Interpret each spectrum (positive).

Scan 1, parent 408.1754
70.0651(999)(C4H8N+) 227.1023(228)(C10H15N2O4+) 120.0806(139)(C8H10N+) 408.1766(133)(C19H26N3O7+ precursor) 199.1074(132)(C9H15N2O3+)
84.0443(108)(C4H6NO+) 136.0755(77)(C8H10NO+) 84.0806(66)(C5H10N+) 293.1125(62)(C14H17N2O5+) 182.0810(40)
86.0963(38) 102.0547(31) 110.0711(29) 247.1081(28) 129.1023(27)
72.0808(26) 116.0706(25) 130.0497(18) 165.0547(17) 130.0866(17)
87.0551(16) 60.0446(16) 56.0498(10)
Interpretation: [M+H]+ of C19H25N3O7; probably Pro-Glu-Tyr, O=C(O)CCC(NC(=O)C1CCCN1)C(=O)NC(Cc1ccc(O)cc1)C(=O)O or a near isomer. Confidence 0.72. Eluted at 1.2 min.
Ranked candidates for C19H25N3O7 [M+H]+: Pro-Glu-Tyr, O=C(O)CCC(NC(=O)C1CCCN1)C(=O)NC(Cc1ccc(O)cc1)C(=O)O (0.72); other (0.28)

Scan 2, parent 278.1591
242.1382(999)(C12H20NO4+) 260.1485(748)(C12H22NO5+) 86.0962(601)(C5H12N+) 70.0650(477)(C4H8N+) 182.1171(318)(C10H16NO2+)
200.1275(311)(C10H18NO3+) 84.0443(290)(C4H6NO+) 84.0806(272)(C5H10N+) 110.0710(185) 72.0806(172)(C4H10N+)
87.0315(148) 164.1069(148)(C10H14NO+) 97.0647(141)(C6H9O+) 114.0547(137)(C5H8NO2+) 120.0805(132)(C8H10N+)
69.0698(128)(C5H9+) 278.1581(124)(C12H24NO6+ precursor) 129.1023(123) 85.0284(112)(C4H5O2+) 131.0576(112)
224.1281(104)(C12H18NO3+) 129.0546(103)(C6H9O3+) 125.0592(75)(C7H9O2+) 67.0543(50)(C5H7+) 136.0754(46)(C8H10NO+)
56.0498(42)(C3H6N+) 146.1176(41)(C7H16NO2+) 69.0334(41)(C4H5O+)
Interpretation: Tentative composition C12H24NO6+. A better scan would help confirm this. Confidence 0.76. Eluted at 1.5 min.

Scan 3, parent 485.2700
70.0651(999)(C4H8N+) 84.0443(382)(C4H6NO+) 86.0962(339)(C5H12N+) 84.0806(204)(C5H10N+) 258.1452(202)
110.0710(200)(C5H8N3+) 72.0806(171)(C4H10N+) 227.1021(95)(C10H15N2O4+) 244.1291(88)(C10H18N3O4+) 129.1021(77)(C6H13N2O+)
129.0656(75)(C5H9N2O2+) 226.1191(72) 115.0863(56)(C5H11N2O+) 187.1089(55) 242.1495(54)(C11H20N3O3+)
169.0966(51)(C8H13N2O2+) 56.0495(50)(C3H6N+) 116.0707(48)(C5H10NO2+) 136.0755(45)(C8H10NO+) 448.1714(43)
101.0710(41)(C4H9N2O+) 155.1392(38)
Interpretation: Ion C21H37N6O7+, likely [M+H]+ of C21H36N6O7; structure open. Class: Polypeptides. Confidence 0.78. Eluted at 1.8 min.

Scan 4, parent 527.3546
70.0651(999)(C4H8N+) 300.1909(427)(C14H26N3O4+) 129.1019(385)(C6H13N2O+) 84.0806(365)(C5H10N+) 183.1489(298)(C10H19N2O+)
86.0962(180)(C5H12N+) 527.3553(163)(C25H47N6O6+ precursor) 110.0710(126)(C5H8N3+) 211.1435(116)(C11H19N2O2+) 84.0442(106)(C4H6NO+)
72.0807(85)(C4H10N+) 213.1227(43)(C10H17N2O3+) 203.1384(42)(C9H19N2O3+) 56.0497(38) 60.0445(35)
116.0705(29) 71.0684(28) 102.0546(28) 228.1705(24) 136.0753(23)
367.2328(22) 74.0600(21) 83.0602(20) 214.1265(19) 101.0708(17)
120.0805(16) 115.0865(14) 86.0599(14)
Interpretation: Ion C25H47N6O6+, likely [M+H]+ of C25H46N6O6; structure open. Confidence 0.75. Eluted at 2.1 min.

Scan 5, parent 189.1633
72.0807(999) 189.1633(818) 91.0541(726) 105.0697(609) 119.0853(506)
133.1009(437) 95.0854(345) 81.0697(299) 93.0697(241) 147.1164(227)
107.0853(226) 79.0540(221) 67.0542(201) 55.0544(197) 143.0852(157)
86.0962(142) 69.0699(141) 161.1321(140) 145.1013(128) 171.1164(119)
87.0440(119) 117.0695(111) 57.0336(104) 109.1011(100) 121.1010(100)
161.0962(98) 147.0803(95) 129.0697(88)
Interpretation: Mass differences fit C2H4 to 161.1321, C3H6 to 147.1164, C4H8 to 133.1009. By mass alone: 161.1321 C12H17+, 147.1164 C11H15+, 145.1013 C11H13+, 133.1009 C10H13+, 121.1010 C9H13+, 119.0853 C9H11+, 117.0695 C9H9+, 109.1011 C8H13+, 107.0853 C8H11+, 105.0697 C8H9+, 95.0854 C7H11+, 93.0697 C7H9+, 91.0541 C7H7+, 81.0697 C6H9+, 79.0540 C6H7+, 69.0699 C5H9+, 67.0542 C5H7+, 55.0544 C4H7+. Often a marker: 91.0541 (benzyl or tropylium); isomers are possible. No confident formula. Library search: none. Eluted at 0.2 min.

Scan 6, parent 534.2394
86.0962(999)(C5H12N+) 235.0918(226)(C8H15N2O6+) 74.0599(221)(C3H8NO+) 401.2023(97) 141.0655(86)(C6H9N2O2+)
69.0699(82)(C5H9+) 300.1548(81)(C13H22N3O5+) 215.1382(55)(C10H19N2O3+) 70.0651(48)(C4H8N+) 56.0497(43)(C3H6N+)
84.0440(37) 187.0707(37) 383.1927(36) 159.0763(33) 348.1766(29)
201.1233(29) 187.1441(27) 330.1654(26) 88.0392(26) 72.0805(21)
373.2077(20) 272.1602(18) 134.0450(18) 516.2290(17) 142.1225(17)
84.0807(17) 110.0709(15) 217.0808(10)
Interpretation: Tentative composition C21H36N5O11+. Confidence 0.54. Eluted at 1.0 min.

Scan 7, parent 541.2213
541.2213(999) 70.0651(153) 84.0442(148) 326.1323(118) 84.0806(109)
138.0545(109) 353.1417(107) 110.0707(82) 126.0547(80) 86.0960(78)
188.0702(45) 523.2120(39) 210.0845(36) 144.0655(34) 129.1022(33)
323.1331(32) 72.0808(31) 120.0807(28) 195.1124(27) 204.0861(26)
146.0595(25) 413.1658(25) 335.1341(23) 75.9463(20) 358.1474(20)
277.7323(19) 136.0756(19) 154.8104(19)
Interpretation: Mass differences fit H2O to 523.2120. By mass alone: 144.0655 C6H10NO3+, 138.0545 C7H8NO2+, 136.0756 C8H10NO+, 129.1022 C6H13N2O+, 126.0547 C6H8NO2+, 120.0807 C8H10N+, 110.0707 C5H8N3+, 86.0960 C5H12N+, 84.0806 C5H10N+, 84.0442 C4H6NO+, 72.0808 C4H10N+, 70.0651 C4H8N+. Often a marker: 120.0807 (phenylalanine immonium), 110.0707 (histidine immonium), 86.0960 (leucine or isoleucine immonium); isomers are possible. No confident formula. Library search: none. Eluted at 1.0 min.

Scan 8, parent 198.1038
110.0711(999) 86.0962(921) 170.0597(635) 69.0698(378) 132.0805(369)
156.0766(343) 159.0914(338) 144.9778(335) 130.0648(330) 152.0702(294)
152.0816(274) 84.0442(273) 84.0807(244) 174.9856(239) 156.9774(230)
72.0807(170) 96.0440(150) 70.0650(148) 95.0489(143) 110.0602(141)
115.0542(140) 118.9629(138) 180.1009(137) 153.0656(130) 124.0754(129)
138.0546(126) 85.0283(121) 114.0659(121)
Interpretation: By mass alone: 130.0648 C9H8N+, 115.0542 C9H7+, 110.0711 C5H8N3+, 86.0962 C5H12N+, 84.0807 C5H10N+, 72.0807 C4H10N+, 70.0650 C4H8N+, 69.0698 C5H9+. Often a marker: 130.0648 (indole methylene), 110.0711 (histidine immonium), 86.0962 (leucine or isoleucine immonium); isomers are possible. No confident formula. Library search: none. Eluted at 0.8 min.

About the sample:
Organism or sample type: Mus musculus
Mass spectrometer: Q Exactive
Study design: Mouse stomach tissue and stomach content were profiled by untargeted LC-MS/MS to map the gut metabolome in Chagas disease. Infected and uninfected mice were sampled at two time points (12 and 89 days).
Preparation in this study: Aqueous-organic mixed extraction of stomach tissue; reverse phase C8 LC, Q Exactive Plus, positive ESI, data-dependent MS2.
This injection: stomach position: middle; time: 89 days; material: stomach tissue; method: C8 reverse phase, positive ESI, Q Exactive Plus, ddMS2; health: uninfected
Title: Mice GIMap Stomach Positive
